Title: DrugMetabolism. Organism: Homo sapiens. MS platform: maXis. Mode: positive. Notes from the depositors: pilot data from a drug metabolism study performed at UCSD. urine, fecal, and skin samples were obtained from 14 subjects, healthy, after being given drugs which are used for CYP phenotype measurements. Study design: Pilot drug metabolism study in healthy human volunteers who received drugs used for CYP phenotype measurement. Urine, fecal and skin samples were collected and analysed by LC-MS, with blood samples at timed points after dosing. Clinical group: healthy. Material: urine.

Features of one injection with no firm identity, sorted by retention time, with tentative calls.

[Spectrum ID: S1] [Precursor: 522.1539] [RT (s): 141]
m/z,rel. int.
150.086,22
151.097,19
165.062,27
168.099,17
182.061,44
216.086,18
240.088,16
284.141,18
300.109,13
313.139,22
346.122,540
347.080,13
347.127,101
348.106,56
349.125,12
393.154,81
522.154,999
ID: Ion C23H28N3O9S+, likely [M+H]+ of C23H27N3O9S; structure open. Class: Organooxygen compounds. This scan alone may not settle the call. Estimated probability 0.72.
Peaks: 522.154 = precursor; 393.154 = C20H25O8+; 182.061 = C9H12NOS+; 150.086 = C4H12N3O3+

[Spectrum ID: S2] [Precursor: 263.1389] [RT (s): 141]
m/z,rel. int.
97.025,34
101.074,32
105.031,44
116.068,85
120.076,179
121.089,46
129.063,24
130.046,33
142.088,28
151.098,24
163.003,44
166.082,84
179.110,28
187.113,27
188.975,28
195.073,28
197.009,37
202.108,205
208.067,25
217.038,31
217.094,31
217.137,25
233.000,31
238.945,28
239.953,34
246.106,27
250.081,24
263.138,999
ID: Best ion formula, uncertain: C14H19N2O3+.

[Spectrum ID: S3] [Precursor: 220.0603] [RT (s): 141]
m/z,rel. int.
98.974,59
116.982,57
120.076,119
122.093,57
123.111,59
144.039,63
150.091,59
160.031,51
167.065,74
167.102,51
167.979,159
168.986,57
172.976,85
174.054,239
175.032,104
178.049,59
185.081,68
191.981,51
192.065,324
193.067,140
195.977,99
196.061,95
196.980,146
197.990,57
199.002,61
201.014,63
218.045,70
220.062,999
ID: Best ion formula, uncertain: C11H10NO4+.

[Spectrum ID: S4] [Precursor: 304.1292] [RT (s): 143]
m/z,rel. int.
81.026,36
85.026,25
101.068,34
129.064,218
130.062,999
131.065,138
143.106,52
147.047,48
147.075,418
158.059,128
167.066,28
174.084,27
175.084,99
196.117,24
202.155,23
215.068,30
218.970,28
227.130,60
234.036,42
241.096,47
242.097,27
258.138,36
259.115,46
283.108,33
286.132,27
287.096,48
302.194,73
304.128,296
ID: Tentatively indol-3-ylacetylglutamine, NC(=O)CCC(NC(=O)Cc1c[nH]c2ccccc12)C(=O)O (C15H17N3O4, [M+H]+). Class: Carboxylic acids and derivatives. Estimated probability 0.62.
Peaks: 304.128 = precursor; 241.096 = C14H13N2O2+ (loss of CH5NO2); 175.084 = C10H11N2O+; 158.059 = C10H8NO+; 147.075 = C5H11N2O3+
Candidates for C15H17N3O4 [M+H]+, with the chance of each: indol-3-ylacetylglutamine, NC(=O)CCC(NC(=O)Cc1c[nH]c2ccccc12)C(=O)O, p=0.62; NC(=O)CCC(NC(=O)Cc1cc2ccccc2[nH]1)C(=O)O, p=0.05; not listed, p=0.33

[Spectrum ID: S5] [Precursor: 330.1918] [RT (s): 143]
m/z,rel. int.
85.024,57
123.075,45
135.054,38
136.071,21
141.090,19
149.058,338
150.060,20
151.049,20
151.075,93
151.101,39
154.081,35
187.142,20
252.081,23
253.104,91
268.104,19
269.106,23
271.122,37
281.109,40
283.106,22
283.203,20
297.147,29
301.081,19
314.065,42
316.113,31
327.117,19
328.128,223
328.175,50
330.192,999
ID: Best ion formula, uncertain: C16H28NO6+. This ion alone may not settle the call.

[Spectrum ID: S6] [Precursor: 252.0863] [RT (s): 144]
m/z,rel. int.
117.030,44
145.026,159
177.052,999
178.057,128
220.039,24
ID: Best ion formula, uncertain: C12H14NO5+. The call may need more than this one scan. Estimated probability 0.58.
Peaks: 177.052 = C10H9O3+ (loss of C2H5NO2)

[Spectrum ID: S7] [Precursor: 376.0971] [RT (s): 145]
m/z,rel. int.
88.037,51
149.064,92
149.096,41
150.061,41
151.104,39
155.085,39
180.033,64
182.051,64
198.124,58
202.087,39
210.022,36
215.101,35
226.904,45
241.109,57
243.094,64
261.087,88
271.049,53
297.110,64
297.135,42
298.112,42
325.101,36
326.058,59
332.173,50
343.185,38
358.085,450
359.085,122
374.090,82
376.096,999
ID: Likely COc1ccc2nc(S(=O)Cc3ncc(C(=O)O)c(OC)c3C)[nH]c2c1 (C17H17N3O5S, [M+H]+). This scan alone may not settle the call. Estimated probability 0.70.
Peaks: 358.085 = C17H16N3O4S+ (loss of H2O); 326.058 = C16H12N3O3S+ (loss of CH6O2); 261.087 = C13H13N2O4+; 243.094 = C14H15N2S+; 210.022 = C9H8NO3S+; 180.033 = C5H10NO4S+; 155.085 = C12H11+; 149.096 = C10H13O+
Candidates for C17H17N3O5S [M+H]+, with the chance of each: COc1ccc2nc(S(=O)Cc3ncc(C(=O)O)c(OC)c3C)[nH]c2c1, p=0.70; not listed, p=0.30

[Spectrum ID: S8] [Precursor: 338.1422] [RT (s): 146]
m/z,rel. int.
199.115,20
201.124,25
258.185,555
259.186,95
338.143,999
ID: Ion C17H24NO4S+, likely [M+H]+ of C17H23NO4S; structure open. This scan alone may not settle the call. Estimated probability 0.90.
Peaks: 338.143 = precursor; 258.185 = C17H24NO+ (loss of SO3)
Candidates for C17H23NO4S [M+H]+, with the chance of each: CN1CCC23CCCCC2C1Cc1ccc(OS(=O)(=O)O)cc13 (in silico), p=0.13; not listed, p=0.87

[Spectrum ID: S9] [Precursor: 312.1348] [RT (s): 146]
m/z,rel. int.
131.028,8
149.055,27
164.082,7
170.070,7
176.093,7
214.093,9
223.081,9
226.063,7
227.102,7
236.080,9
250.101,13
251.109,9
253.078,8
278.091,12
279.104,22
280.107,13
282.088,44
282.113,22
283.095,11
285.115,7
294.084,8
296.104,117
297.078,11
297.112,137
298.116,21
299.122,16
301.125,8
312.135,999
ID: Ion C17H18N3O3+, likely [M+H]+ of C17H17N3O3; structure open. Estimated probability 0.88.
Peaks: 312.135 = precursor; 296.104 = C16H14N3O3+ (loss of CH4); 282.088 = C15H12N3O3+ (loss of C2H6); 280.107 = C16H14N3O2+ (loss of CH4O); 278.091 = C16H12N3O2+ (loss of CH6O); 236.080 = C14H10N3O+ (loss of C3H8O2); 170.070 = C10H8N3+

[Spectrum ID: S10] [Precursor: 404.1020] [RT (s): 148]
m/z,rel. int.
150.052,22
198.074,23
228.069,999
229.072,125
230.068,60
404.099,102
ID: Mass differences fit C6H8O6 to 228.069. Ranked ion formulas (unconfirmed): C16H22NO9S+ (score 0.36, explains 94%).

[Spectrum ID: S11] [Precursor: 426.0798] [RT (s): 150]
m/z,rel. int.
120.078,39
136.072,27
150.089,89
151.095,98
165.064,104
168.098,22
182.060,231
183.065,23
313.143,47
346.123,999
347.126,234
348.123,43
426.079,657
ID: Ion C17H20N3O6S2+, likely [M+H]+ of C17H19N3O6S2; structure open. This scan alone may not settle the call. Estimated probability 0.75.
Peaks: 346.123 = C17H20N3O3S+ (loss of SO3); 182.060 = C12H8NO+; 165.064 = C8H9N2O2+

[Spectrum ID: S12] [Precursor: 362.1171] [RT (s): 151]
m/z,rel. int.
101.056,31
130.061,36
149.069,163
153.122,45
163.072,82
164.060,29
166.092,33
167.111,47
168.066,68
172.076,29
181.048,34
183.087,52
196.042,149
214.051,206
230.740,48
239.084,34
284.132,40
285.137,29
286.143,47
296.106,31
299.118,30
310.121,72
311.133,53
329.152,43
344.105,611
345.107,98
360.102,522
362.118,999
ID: Tentatively 5-hydroxyomeprazole, COc1ccc2nc([S+]([O-])Cc3ncc(CO)c(OC)c3C)[nH]c2c1 (C17H19N3O4S, [M+H]+). Estimated probability 0.56.
Peaks: 362.118 = precursor; 344.105 = C17H18N3O3S+ (loss of H2O); 296.106 = C13H18N3O3S+ (loss of C4H2O); 286.143 = C17H20NO3+ (loss of N2OS); 239.084 = C11H15N2O2S+; 214.051 = C9H12NO3S+; 196.042 = C9H10NO2S+; 172.076 = C11H10NO+; 168.066 = C8H10NO3+; 149.069 = C8H9N2O+; 130.061 = C4H8N3O2+
Candidates for C17H19N3O4S [M+H]+, with the chance of each: 5-hydroxyomeprazole, COc1ccc2nc([S+]([O-])Cc3ncc(CO)c(OC)c3C)[nH]c2c1, p=0.56; not listed, p=0.44

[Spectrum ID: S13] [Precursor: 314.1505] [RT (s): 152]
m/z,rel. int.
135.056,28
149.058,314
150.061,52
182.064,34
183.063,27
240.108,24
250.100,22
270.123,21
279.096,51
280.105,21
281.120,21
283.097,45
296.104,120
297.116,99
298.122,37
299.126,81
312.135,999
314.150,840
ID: Ranked ion formulas (unconfirmed): C15H25NO4P+ (score 0.26, explains 59%).

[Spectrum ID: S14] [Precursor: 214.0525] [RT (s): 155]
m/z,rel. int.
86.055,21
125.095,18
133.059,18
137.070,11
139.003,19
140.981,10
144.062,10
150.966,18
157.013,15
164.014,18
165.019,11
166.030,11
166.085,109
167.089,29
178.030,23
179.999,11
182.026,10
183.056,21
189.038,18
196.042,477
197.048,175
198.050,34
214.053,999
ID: Best ion formula, uncertain: C9H12NO3S+. This scan alone may not settle the call. Estimated probability 0.73.
Peaks: 214.053 = precursor; 196.042 = C9H10NO2S+ (loss of H2O); 178.030 = C9H8NOS+ (loss of 2 H2O); 166.085 = C9H12NO2+ (loss of OS)

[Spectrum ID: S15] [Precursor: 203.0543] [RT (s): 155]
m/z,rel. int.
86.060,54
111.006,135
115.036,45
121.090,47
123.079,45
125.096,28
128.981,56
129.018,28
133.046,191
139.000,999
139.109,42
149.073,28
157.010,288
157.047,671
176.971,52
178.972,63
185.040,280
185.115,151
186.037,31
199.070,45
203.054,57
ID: Best ion formula, uncertain: C8H11O6+. This scan alone may not settle the call. Some main peaks are unassigned, so the spectrum may be mixed.

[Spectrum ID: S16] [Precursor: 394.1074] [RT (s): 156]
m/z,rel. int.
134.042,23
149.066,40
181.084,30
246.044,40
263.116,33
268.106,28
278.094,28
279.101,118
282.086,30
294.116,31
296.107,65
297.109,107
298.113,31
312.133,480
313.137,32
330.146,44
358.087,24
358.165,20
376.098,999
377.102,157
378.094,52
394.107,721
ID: Best ion formula, uncertain: C17H20N3O6S+. This ion alone may not settle the call. Estimated probability 0.66.
Peaks: 394.107 = precursor; 376.098 = C17H18N3O5S+ (loss of H2O); 330.146 = C17H20N3O4+ (loss of O2S); 312.133 = C17H18N3O3+ (loss of H2O3S)

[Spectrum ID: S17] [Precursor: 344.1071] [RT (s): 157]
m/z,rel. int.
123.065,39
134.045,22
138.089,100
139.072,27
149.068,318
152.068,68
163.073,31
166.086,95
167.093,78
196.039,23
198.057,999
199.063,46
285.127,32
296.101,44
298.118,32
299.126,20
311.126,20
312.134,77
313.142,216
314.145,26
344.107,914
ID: Best ion formula, uncertain: C17H18N3O3S+. Estimated probability 0.57.
Peaks: 344.107 = precursor; 312.134 = C17H18N3O3+ (loss of S); 296.101 = C16H14N3O3+ (loss of CH4S); 198.057 = C9H12NO2S+; 166.086 = C9H12NO2+

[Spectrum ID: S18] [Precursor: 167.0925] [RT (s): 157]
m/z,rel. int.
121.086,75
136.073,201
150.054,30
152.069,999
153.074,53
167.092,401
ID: Ranked ion formulas (unconfirmed): C7H11N4O+ (score 0.54, explains 62%).

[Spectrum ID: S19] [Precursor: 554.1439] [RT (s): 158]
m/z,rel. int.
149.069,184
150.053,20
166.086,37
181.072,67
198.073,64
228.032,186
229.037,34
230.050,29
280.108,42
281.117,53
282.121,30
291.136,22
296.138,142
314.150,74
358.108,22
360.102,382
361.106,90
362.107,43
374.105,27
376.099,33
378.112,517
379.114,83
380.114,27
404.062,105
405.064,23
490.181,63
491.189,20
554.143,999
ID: Best ion formula, uncertain: C23H28N3O11S+. Estimated probability 0.58.
Peaks: 490.181 = C23H28N3O9+ (loss of O2S); 296.138 = C17H18N3O2+; 282.121 = C16H16N3O2+; 230.050 = C5H12NO9+; 228.032 = C9H10NO4S+; 166.086 = C9H12NO2+
